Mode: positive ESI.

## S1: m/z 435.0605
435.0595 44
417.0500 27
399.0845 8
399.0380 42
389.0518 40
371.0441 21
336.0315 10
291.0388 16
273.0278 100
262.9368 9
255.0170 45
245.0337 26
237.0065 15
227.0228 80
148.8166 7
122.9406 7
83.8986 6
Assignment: Reads as metal adduct ion. tR 174 s.

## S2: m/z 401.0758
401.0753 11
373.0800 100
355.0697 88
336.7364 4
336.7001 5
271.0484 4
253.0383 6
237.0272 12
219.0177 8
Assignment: Reads as metal adduct ion. This scan alone may not settle the call. tR 162 s.

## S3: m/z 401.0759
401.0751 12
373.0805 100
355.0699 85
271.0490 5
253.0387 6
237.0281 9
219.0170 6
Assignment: Reads as metal adduct ion. This scan alone may not settle the call. tR 165 s.

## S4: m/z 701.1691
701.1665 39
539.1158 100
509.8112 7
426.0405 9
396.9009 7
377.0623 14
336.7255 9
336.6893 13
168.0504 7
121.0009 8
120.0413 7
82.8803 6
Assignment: Neutral losses: C6H10O5 to 539.1158, C12H20O10 to 377.0623. tR 125 s.

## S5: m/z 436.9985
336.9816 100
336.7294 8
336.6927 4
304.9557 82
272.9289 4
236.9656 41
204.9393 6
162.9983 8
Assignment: Reads as inorganic or metal-containing ion. tR 159 s.

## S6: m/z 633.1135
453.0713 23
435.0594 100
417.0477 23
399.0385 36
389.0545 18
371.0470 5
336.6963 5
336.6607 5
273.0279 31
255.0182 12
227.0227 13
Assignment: Tentative formulas, best first: C31H27ClNaO11+ (77% of fragment height). tR 174 s.

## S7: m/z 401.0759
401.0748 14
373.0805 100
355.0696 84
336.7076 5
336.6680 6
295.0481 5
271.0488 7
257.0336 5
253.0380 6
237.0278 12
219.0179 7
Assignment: Reads as metal adduct ion. This scan alone may not settle the call. tR 167 s.

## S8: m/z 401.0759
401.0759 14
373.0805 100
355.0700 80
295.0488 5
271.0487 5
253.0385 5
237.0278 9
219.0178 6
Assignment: Reads as metal adduct ion. This scan alone may not settle the call. tR 166 s.

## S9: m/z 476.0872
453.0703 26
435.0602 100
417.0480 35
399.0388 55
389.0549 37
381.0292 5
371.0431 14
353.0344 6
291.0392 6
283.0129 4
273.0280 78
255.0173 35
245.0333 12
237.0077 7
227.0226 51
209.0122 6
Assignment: Tentative formulas, best first: C18H24NO10P2+ (94% of fragment height). tR 175 s.

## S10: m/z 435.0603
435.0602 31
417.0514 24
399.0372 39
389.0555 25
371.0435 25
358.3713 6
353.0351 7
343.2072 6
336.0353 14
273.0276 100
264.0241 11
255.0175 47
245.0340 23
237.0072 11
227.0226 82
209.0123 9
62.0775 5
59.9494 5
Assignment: Reads as metal adduct ion. tR 175 s.

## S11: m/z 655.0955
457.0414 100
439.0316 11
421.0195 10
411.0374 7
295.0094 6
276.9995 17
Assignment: Tentative formulas, best first: C18H27N2O24+ (89% of fragment height). tR 174 s.

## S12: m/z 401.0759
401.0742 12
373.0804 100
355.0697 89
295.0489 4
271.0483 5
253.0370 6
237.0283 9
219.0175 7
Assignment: Reads as metal adduct ion. This scan alone may not settle the call. tR 164 s.

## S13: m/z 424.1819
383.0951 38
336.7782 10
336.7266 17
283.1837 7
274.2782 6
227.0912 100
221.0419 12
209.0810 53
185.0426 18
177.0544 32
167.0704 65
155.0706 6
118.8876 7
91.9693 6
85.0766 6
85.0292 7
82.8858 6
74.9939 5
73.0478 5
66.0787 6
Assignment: Likely formula C17H26O11 ([M+NH4]+, ion C17H30NO11+). This scan alone may not settle the call. tR 138 s.
Peak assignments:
- 85.0292 C4H5O2+
- 155.0706 C8H11O3+
- 167.0704 C9H11O3+
- 177.0544 C10H9O3+
- 209.0810 C11H13O4+
- 227.0912 C11H15O5+

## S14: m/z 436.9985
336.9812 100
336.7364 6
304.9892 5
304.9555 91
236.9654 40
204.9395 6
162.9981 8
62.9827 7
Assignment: Reads as inorganic or metal-containing ion. tR 159 s.

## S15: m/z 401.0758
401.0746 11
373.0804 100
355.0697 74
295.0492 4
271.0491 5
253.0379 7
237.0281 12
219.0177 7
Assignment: Reads as metal adduct ion. This scan alone may not settle the call. tR 163 s.

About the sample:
Organism or sample type: Cochliostema odoratissimum
MS platform: Orbitrap Fusion
This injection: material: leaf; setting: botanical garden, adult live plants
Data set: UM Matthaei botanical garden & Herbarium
